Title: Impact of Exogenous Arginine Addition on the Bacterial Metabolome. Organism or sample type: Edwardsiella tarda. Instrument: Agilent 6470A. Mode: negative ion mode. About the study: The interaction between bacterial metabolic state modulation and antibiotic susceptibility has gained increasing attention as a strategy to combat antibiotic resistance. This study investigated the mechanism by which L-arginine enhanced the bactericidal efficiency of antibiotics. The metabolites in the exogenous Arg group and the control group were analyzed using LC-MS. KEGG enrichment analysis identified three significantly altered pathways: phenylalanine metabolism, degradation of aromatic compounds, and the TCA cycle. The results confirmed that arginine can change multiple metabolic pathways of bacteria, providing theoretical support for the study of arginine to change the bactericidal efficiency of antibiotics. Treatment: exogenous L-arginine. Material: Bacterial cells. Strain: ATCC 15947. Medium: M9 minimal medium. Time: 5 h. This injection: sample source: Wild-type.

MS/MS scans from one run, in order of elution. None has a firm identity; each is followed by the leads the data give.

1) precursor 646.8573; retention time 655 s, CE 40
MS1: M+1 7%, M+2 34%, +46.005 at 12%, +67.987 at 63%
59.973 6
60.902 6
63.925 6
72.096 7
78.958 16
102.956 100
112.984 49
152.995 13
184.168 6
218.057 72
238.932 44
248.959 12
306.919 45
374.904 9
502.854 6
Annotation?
Reads as inorganic or metal-containing ion. Estimated probability 0.80.

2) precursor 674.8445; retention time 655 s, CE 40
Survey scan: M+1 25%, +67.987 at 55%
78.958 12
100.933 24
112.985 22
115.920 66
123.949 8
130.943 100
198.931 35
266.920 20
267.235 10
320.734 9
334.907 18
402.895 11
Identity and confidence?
Reads as inorganic or metal-containing ion. Estimated probability 0.80.

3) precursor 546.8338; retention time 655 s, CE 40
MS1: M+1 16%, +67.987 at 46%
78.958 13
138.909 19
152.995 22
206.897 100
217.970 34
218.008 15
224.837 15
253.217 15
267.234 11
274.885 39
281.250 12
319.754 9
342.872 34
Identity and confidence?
Reads as inorganic or metal-containing ion. Estimated probability 0.80.

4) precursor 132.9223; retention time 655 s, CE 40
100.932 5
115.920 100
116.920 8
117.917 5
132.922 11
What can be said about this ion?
Reads as inorganic or metal-containing ion. A better scan would help confirm this. Estimated probability 0.60.

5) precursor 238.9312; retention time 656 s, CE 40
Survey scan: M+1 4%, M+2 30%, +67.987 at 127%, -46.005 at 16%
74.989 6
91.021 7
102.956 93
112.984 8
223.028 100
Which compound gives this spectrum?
Likely salt cluster ion: C3H3O6ClNa3-. Estimated probability 0.93.

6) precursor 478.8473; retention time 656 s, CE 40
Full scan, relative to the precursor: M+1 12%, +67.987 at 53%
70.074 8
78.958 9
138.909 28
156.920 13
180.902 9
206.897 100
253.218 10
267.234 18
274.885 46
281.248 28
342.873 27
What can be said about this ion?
Reads as inorganic or metal-containing ion. Estimated probability 0.80.

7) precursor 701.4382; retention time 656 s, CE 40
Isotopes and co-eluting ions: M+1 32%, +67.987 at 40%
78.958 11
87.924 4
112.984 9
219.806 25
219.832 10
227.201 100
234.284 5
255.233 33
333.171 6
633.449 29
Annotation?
Ion formula probably C35H67NaO10P-. Another ion of the same compound would help confirm this. Estimated probability 0.67.
Assigned peaks: 78.958 = O3P-; 112.984 = C2H2NaO4-; 227.201 = C14H27O2-; 255.233 = C16H31O2-

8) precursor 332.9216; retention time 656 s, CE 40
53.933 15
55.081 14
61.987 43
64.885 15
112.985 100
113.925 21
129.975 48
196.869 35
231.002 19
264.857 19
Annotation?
Reads as inorganic or metal-containing ion. Estimated probability 0.80. The spectrum may be mixed.

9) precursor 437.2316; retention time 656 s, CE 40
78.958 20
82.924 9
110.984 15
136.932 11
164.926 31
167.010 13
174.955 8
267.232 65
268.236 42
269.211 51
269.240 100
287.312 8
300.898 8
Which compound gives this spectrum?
Ion formula probably C20H38O8P-. Another ion of the same compound would help confirm this. Estimated probability 0.65. The spectrum may be mixed.
Assigned peaks: 78.958 = O3P-; 110.984 = CH4O4P-; 167.010 = C4H8O5P-; 267.232 = C17H31O2- loss of C3H7O6P; 269.211 = C16H29O3- loss of C4H9O5P

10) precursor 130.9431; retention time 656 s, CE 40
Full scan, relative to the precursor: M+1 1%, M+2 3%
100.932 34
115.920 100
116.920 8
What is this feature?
Reads as inorganic or metal-containing ion. Estimated probability 0.80.

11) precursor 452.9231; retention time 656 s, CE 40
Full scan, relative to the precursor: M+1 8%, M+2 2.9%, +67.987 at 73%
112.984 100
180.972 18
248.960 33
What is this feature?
Reads as inorganic or metal-containing ion. Estimated probability 0.80.

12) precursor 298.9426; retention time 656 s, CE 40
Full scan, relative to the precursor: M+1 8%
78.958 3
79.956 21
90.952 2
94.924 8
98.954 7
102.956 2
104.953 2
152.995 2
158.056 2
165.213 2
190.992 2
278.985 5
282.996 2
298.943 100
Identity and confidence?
Reads as inorganic or metal-containing ion. Estimated probability 0.80.

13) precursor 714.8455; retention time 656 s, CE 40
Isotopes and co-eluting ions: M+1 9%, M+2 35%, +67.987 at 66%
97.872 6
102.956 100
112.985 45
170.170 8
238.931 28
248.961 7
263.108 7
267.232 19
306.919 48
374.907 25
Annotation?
Likely salt cluster ion: C10H10O20ClNa10-. A better scan would help confirm this. Estimated probability 0.76.

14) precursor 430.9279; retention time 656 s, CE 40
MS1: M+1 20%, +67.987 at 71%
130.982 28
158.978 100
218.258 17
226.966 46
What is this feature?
Reads as inorganic or metal-containing ion. A better scan would help confirm this. Estimated probability 0.78.

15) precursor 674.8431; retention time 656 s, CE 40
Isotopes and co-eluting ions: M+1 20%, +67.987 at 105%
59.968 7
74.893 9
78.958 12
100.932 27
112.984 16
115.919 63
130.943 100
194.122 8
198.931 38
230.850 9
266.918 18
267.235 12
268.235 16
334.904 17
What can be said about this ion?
Reads as inorganic or metal-containing ion. Estimated probability 0.80.
